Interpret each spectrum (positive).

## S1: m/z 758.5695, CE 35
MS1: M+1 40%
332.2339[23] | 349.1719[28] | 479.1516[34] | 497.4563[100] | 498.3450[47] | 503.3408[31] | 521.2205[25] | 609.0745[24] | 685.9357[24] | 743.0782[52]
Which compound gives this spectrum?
Tentatively the lipid PC 34:2 (C42H80NO8P, [M+H]+). tR 6026 s.

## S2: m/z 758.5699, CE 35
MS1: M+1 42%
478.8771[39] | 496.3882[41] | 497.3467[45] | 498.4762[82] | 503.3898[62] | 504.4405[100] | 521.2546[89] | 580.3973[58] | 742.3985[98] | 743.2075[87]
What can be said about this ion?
Likely the lipid PC 34:2 (C42H80NO8P, [M+H]+). tR 6028 s.

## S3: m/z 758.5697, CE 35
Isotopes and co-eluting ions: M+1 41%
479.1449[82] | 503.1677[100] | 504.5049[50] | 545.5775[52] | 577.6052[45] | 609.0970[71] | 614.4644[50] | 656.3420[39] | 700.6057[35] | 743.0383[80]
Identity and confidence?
Tentative composition C42H81NO8P+. This scan alone may not settle the call. Some main peaks are unassigned, so the spectrum may be mixed. tR 5954 s.

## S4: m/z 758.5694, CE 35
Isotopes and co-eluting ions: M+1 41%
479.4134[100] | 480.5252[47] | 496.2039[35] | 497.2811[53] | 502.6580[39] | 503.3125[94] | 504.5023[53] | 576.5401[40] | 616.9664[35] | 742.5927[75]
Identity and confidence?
Tentative composition C42H81NO8P+. Some main peaks are unassigned, so the spectrum may be mixed. tR 5952 s.

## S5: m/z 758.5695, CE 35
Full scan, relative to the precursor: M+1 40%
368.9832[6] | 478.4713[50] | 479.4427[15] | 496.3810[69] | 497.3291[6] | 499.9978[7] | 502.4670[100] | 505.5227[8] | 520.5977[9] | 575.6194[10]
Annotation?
Tentative composition C42H81NO8P+. This scan alone may not settle the call. tR 5919 s.

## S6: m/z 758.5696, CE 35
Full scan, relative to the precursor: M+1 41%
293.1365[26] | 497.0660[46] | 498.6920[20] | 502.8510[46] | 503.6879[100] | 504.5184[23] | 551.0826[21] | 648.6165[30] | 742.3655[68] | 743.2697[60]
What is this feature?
Tentative composition C42H81NO8P+. Some main peaks are unassigned, so the spectrum may be mixed. tR 5923 s.

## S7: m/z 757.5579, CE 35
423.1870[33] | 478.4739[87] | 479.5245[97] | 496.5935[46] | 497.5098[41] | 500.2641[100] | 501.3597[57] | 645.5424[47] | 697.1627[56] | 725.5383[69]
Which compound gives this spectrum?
Tentative composition C42H79NO8P+. The selected precursor is its M+1 isotope peak. tR 5948 s.

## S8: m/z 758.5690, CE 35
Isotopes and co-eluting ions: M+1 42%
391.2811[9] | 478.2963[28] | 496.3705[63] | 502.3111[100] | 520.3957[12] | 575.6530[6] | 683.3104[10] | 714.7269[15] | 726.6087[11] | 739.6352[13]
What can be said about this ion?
Tentative composition C42H81NO8P+. This scan alone may not settle the call. Some main peaks are unassigned, so the spectrum may be mixed. tR 6044 s.

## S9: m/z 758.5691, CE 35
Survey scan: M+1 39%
371.1401[27] | 478.4822[100] | 496.3887[87] | 497.4077[11] | 502.4536[91] | 520.4448[13] | 529.5901[11] | 575.6394[28] | 645.4667[23] (C39H66O5P+) | 691.3201[12]
Best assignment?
Tentative composition C42H81NO8P+. (p = 0.71). tR 6018 s.

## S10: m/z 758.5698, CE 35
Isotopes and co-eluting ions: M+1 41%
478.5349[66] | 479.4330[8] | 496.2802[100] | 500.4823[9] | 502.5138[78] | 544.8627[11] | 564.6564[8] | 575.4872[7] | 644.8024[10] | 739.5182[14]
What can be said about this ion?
Tentative composition C42H81NO8P+. tR 5970 s.

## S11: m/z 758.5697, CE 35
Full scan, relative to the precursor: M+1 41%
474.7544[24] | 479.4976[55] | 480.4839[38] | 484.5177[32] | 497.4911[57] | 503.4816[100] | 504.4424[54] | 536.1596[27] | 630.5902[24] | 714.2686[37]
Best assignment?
Tentative composition C42H81NO8P+. This scan alone may not settle the call. tR 6053 s.

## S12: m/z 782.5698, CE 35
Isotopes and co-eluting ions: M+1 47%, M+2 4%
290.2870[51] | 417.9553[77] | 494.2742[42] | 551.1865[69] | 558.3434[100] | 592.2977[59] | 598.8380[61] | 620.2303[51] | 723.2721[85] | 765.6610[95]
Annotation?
Tentative composition C44H81NO8P+. Some main peaks are unassigned, so the spectrum may be mixed. tR 6025 s.

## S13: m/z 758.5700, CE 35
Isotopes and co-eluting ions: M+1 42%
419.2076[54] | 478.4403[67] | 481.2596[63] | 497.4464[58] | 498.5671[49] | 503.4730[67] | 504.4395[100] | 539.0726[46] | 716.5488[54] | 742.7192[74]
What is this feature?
Tentative composition C42H81NO8P+. tR 6055 s.

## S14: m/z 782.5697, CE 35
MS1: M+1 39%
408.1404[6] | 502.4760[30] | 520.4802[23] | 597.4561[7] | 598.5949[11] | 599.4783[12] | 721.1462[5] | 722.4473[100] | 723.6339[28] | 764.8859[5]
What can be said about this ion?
Tentative composition C44H81NO8P+. Some main peaks are unassigned, so the spectrum may be mixed. tR 5935 s.

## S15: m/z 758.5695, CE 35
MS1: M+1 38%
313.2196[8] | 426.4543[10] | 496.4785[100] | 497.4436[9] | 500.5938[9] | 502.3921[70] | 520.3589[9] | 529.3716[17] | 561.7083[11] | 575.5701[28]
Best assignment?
Tentative composition C42H81NO8P+. Likely class: Glycerophospholipids. This scan alone may not settle the call. (p = 0.83). tR 6040 s.

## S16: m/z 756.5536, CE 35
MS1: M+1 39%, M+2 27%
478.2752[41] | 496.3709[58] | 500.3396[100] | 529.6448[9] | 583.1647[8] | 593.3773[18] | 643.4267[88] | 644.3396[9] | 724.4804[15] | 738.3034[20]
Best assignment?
Tentative composition C42H79NO8P+. This scan alone may not settle the call. tR 5956 s.

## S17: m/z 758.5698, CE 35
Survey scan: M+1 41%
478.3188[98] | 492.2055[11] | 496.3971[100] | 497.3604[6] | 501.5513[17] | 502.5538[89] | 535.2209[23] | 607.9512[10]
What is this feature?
Tentative composition C42H81NO8P+. This scan alone may not settle the call. tR 6020 s.

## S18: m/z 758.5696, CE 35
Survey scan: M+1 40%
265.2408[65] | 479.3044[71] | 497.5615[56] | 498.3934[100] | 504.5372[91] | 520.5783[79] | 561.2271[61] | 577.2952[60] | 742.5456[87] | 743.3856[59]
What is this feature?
Tentatively the lipid PC 34:2 (C42H80NO8P, [M+H]+). tR 5975 s.

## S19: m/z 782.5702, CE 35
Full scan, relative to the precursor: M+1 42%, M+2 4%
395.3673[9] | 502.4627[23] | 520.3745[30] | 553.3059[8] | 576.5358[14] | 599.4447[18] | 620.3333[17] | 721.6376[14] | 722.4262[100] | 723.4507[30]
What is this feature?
Tentative composition C44H81NO8P+. Some main peaks are unassigned, so the spectrum may be mixed. tR 5989 s.

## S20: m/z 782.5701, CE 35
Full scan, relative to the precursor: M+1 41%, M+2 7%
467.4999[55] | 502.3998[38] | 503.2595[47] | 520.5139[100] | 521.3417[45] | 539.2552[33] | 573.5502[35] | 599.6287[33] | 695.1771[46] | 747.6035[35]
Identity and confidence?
Tentatively the lipid PC 36:4 (C44H80NO8P, [M+H]+). tR 5940 s.

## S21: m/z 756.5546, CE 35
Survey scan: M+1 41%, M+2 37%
496.3737[64] | 500.3474[82] | 518.4346[19] (C29H61NO4P+) | 523.3784[100] (C30H54NO4P+•) | 563.4770[18] | 567.4767[39] (C31H68O6P+) | 573.5471[11] (C35H73O5+) | 644.3324[99] | 644.9653[11] | 706.4801[15]
Identity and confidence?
Tentative composition C42H79NO8P+. (p = 0.51). tR 6078 s.

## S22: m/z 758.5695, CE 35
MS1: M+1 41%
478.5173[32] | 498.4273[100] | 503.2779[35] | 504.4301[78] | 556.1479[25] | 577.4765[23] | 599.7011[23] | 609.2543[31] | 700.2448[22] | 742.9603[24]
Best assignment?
Tentative composition C42H81NO8P+. tR 6051 s.

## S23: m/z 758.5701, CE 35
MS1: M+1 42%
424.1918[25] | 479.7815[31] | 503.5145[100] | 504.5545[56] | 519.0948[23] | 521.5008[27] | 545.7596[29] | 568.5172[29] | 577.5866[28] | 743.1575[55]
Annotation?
Tentative composition C42H81NO8P+. This scan alone may not settle the call. tR 5977 s.

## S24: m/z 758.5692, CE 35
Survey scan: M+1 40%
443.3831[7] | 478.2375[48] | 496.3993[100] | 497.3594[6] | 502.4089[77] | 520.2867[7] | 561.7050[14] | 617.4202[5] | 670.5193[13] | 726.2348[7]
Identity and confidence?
Tentatively the lipid PC 34:2 (C42H80NO8P, [M+H]+). tR 5947 s.

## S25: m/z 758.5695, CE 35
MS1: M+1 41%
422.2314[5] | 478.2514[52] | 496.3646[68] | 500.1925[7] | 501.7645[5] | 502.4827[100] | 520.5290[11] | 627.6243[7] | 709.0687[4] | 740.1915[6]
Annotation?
Likely the lipid PC 34:2 (C42H80NO8P, [M+H]+). tR 5972 s.

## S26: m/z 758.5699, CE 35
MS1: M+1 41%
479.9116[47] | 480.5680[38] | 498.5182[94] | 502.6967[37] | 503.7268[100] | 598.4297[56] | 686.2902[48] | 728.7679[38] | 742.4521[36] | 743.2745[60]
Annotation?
Tentative composition C42H81NO8P+. Some main peaks are unassigned, so the spectrum may be mixed. tR 5998 s.

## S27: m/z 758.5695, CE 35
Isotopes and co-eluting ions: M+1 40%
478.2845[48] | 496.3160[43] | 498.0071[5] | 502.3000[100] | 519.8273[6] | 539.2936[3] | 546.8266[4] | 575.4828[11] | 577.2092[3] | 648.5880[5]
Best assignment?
Tentative composition C42H81NO8P+. This scan alone may not settle the call. Some main peaks are unassigned, so the spectrum may be mixed. tR 5943 s.

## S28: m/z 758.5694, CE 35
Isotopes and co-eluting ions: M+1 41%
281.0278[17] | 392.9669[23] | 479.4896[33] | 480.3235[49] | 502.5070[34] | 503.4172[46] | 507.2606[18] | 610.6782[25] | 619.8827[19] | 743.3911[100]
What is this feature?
Tentative composition C42H81NO8P+. tR 5925 s.

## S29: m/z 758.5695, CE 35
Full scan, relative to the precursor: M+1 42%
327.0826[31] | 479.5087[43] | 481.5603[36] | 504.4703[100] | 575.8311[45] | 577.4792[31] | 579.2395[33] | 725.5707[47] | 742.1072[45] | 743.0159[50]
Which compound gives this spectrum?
Likely the lipid PC 34:2 (C42H80NO8P, [M+H]+). Some main peaks are unassigned, so the spectrum may be mixed. tR 5978 s.

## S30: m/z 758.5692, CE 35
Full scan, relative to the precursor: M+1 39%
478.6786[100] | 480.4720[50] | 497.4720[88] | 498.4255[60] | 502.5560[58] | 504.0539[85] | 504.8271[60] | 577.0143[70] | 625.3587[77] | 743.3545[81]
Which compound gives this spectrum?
Tentative composition C42H81NO8P+. Some main peaks are unassigned, so the spectrum may be mixed. tR 5950 s.

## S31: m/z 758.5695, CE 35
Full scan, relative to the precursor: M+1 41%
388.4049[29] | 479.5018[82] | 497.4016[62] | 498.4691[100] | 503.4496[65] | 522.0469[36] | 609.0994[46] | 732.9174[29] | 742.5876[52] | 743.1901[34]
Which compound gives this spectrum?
Likely the lipid PC 34:2 (C42H80NO8P, [M+H]+). tR 6024 s.

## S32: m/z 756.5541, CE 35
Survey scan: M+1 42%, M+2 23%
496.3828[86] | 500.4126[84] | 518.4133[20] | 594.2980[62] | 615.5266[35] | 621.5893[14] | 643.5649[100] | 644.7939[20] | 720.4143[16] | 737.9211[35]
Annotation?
Tentative composition C42H79NO8P+. tR 5952 s.

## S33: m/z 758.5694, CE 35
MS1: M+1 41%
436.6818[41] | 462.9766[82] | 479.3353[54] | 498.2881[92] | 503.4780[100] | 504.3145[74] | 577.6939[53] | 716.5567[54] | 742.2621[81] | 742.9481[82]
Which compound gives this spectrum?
Tentative composition C42H81NO8P+. Some main peaks are unassigned, so the spectrum may be mixed. tR 5928 s.

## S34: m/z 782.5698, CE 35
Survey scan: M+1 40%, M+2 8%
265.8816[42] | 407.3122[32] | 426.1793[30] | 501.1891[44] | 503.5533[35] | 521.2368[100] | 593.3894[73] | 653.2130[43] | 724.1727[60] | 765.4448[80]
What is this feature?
Tentative composition C44H81NO8P+. Some main peaks are unassigned, so the spectrum may be mixed. tR 5934 s.

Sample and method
Listed for the study as a whole: Petroselinum crispum, blank sample
Mass spectrometer: LTQ-FT (Thermo Fisher Scientific)
Sample: cultivar: Paramount; treatment: greenhouse grown, 34S labeled; organism: Petroselinum crispum; tissue: shoot
Title: LC-MS analysis of parsley
Repository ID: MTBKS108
